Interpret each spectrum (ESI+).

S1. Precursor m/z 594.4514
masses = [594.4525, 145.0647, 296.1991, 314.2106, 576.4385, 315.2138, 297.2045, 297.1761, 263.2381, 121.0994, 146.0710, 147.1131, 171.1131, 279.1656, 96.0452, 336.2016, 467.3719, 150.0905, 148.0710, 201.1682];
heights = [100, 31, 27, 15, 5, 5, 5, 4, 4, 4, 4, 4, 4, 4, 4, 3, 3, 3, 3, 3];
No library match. Formula: undetermined. Low-mass fragments fit 171.1131 C8H15N2O2+, 147.1131 C6H15N2O2+. Eluted at 9.3 min.

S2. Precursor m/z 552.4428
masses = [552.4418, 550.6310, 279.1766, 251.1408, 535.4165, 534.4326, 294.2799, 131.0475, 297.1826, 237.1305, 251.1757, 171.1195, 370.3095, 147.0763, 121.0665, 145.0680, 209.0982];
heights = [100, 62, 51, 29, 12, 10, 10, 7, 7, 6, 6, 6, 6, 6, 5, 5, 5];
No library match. Formula: undetermined. Neutral losses: NH3 to 535.4165, H2O to 534.4326. Low-mass fragments fit 147.0763 C5H11N2O3+. Eluted at 9.9 min.

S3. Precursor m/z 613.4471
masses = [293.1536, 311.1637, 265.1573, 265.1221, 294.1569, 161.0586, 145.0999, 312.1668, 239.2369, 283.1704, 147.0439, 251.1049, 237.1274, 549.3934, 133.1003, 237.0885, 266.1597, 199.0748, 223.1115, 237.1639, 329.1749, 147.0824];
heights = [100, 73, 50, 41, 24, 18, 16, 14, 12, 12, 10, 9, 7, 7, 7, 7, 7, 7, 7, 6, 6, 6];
annotation = ["C20H21O2+", "C20H23O3+", "", "C18H17O2+", "", "", "", "", "C16H31O+", "C19H23O2+", "C9H7O2+", "", "C17H17O+", "C36H53O4+ loss of C2H8O2", "", "", "", "C13H11O2+", "C16H15O+", "C18H21+", "C20H25O4+", ""]
C38H61O6+; most likely C38H60O6 as [M+H]+. No structure assigned. Eluted at 10.1 min.

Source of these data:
Source given for the study: food metagenome
Acquired on: maXis
Study design: Global FoodOmics survey of fruit and vegetable metabolomes from many different foods, extracted with ethanol and profiled by untargeted LC-MS/MS. Each food item is a separate sample, with blanks and a standard mix as controls.
This injection: extract: ethanol; method: dilution 1x; material: AA Kenyan coffee beans raw
Title: GFOP - Food - Plate16 fruit/veg
